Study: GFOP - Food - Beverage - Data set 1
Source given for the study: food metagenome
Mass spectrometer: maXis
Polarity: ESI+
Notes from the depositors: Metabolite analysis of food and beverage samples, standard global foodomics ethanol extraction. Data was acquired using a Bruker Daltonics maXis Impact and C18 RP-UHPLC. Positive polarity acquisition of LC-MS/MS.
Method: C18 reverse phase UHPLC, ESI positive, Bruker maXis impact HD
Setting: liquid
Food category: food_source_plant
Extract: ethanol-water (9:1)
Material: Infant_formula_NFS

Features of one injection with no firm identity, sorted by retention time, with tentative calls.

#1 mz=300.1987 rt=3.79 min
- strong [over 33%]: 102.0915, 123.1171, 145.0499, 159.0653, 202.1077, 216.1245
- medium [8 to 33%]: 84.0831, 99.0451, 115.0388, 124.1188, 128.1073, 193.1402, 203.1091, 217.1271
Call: Probably not a sample metabolite as such: magnesium adduct ion, MgC12H31NO4Na+. (p = 0.56)

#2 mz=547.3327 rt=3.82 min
- strong [over 33%]: 89.0602 [C4H9O2+], 133.0867
- medium [8 to 33%]: 90.0644, 177.1125 [C8H17O4+]
- weak [up to 8%]: 87.0404, 107.0705, 115.0850, 117.0910, 131.0668, 134.0890, 175.0975, 221.1368, 265.1672, 383.0175
Call: [M+H]+ of C24H50O13; best candidate, uncertain: dodecaethylene glycol, OCCOCCOCCOCCOCCOCCOCCOCCOCCOCCOCCOCCO. (p = 0.69).
Chance of each structure for C24H50O13 [M+H]+: dodecaethylene glycol, OCCOCCOCCOCCOCCOCCOCCOCCOCCOCCOCCOCCO: 0.69 | other: 0.31

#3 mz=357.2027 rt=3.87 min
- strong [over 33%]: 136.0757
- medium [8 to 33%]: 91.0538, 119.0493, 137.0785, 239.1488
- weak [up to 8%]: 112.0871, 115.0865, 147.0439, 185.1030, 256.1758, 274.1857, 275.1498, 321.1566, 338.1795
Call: Fragments with one fitting formula: 136.0757 C8H10NO+, 91.0538 C7H7+. Commonly read as 136.0757 (tyrosine immonium), though other structures fit.

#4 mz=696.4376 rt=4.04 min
- strong [over 33%]: 89.0597 [C4H9O2+ from *CCOCCO], 133.0855, 177.1120 [C8H17O4+ from *CCOCCOCCOCCO]
- medium [8 to 33%]: 134.0898, 221.1392 [C10H21O5+ from *CCOCCOCCOCCOCCO], 679.4089 [C30H63O16+ loss of NH3], 680.4141, 696.4384 [C30H66NO16+ precursor]
- weak [up to 8%]: 87.0450, 131.0706 [C6H11O3+], 175.0966 [C8H15O4+], 178.1146, 265.1647 [C12H25O6+ from *CCOCCOCCOCCOCCOCCO], 309.1897 [C14H29O7+ from *CCOCCOCCOCCOCCOCCOCCO]
Call: [M+NH4]+ of C30H62O16, probably HO-PEG15-OH, OCCOCCOCCOCCOCCOCCOCCOCCOCCOCCOCCOCCOCCOCCOCCO. (p = 0.75).
Chance of each structure for C30H62O16 [M+NH4]+: HO-PEG15-OH, OCCOCCOCCOCCOCCOCCOCCOCCOCCOCCOCCOCCOCCOCCOCCO: 0.75 | other: 0.25

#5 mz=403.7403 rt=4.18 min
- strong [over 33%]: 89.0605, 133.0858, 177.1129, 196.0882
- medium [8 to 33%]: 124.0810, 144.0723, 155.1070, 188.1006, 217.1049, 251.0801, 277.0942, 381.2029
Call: Likely inorganic or metal-containing ion. A better scan would help confirm this. (p = 0.75)

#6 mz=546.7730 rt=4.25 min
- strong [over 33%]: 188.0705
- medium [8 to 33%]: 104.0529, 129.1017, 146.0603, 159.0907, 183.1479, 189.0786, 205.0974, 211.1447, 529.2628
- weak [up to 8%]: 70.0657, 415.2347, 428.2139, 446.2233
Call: Fragments with one fitting formula: 159.0907 C10H11N2+, 70.0657 C4H8N+. Commonly read as 159.0907 (tryptophan immonium), though other structures fit.

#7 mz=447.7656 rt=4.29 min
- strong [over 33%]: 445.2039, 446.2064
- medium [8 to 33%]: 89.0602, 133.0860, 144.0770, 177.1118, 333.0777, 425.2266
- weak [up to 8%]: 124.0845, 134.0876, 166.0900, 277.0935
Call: Fragments with one fitting formula: 89.0602 C4H9O2+. Commonly read as 89.0602 (polyethylene glycol unit), though other structures fit.

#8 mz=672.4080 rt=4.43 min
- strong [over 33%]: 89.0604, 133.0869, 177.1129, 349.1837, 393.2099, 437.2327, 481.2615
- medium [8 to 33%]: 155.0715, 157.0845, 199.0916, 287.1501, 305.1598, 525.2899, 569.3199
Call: Fragments with one fitting formula: 89.0604 C4H9O2+. Commonly read as 89.0604 (polyethylene glycol unit), though other structures fit.

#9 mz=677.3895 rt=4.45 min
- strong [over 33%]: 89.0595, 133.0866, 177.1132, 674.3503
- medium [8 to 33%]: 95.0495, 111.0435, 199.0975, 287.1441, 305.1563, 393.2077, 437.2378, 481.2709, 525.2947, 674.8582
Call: Fragments with one fitting formula: 95.0495 C6H7O+, 89.0595 C4H9O2+. Commonly read as 89.0595 (polyethylene glycol unit), though other structures fit.

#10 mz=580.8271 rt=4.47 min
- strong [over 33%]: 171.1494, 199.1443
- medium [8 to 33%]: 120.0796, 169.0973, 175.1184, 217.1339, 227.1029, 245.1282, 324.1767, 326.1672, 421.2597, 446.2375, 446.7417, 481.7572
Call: Fragments with one fitting formula: 171.1494 C9H19N2O+, 169.0973 C8H13N2O2+.

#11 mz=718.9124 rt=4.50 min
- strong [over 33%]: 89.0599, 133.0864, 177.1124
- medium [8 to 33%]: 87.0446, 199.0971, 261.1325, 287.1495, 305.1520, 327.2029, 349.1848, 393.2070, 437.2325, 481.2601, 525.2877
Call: Fragments with one fitting formula: 89.0599 C4H9O2+, 87.0446 C4H7O2+. Commonly read as 89.0599 (polyethylene glycol unit), though other structures fit.

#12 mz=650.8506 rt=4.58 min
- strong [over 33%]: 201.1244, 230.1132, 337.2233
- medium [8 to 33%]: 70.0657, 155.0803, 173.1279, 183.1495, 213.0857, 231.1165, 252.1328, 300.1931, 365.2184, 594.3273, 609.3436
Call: Fragments with one fitting formula: 70.0657 C4H8N+.

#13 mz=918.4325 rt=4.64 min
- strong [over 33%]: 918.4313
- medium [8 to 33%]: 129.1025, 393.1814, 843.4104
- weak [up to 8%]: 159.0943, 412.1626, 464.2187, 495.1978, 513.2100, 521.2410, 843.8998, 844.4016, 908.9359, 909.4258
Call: Fragments with one fitting formula: 129.1025 C6H13N2O+.

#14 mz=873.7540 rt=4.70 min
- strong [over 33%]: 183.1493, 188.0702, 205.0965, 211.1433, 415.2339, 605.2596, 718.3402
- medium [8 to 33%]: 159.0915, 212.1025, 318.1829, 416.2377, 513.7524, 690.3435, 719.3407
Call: Fragments with one fitting formula: 159.0915 C10H11N2+. Commonly read as 159.0915 (tryptophan immonium), though other structures fit.

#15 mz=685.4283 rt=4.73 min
- strong [over 33%]: 183.1477, 211.1441 [C11H19N2O2+], 217.1337 [C13H17N2O+], 231.1698 [C11H23N2O3+], 245.1283 [C14H17N2O2+], 324.2286 [C17H30N3O3+], 342.1830, 441.3069 [C22H41N4O5+], 455.2677 [C27H37NO5+•], 685.4250 [C36H57N6O7+ precursor]
- medium [8 to 33%]: 212.1476, 246.1336, 442.3107, 568.3469 [C31H46N5O5+ loss of C5H11NO2]
Call: Tentatively CCC(C)C(NC(=O)C(NC(=O)C1CCCN1C(=O)C(Cc1ccccc1)NC(=O)C1CCCN1)C(C)CC)C(=O)NC(C(=O)O)C(C)C or a related isomer (C36H56N6O7, [M+H]+). (p = 0.52).
Chance of each structure for C36H56N6O7 [M+H]+: CCC(C)C(NC(=O)C(NC(=O)C1CCCN1C(=O)C(Cc1ccccc1)NC(=O)C1CCCN1)C(C)CC)C(=O)NC(C(=O)O)C(C)C: 0.16 | other: 0.84
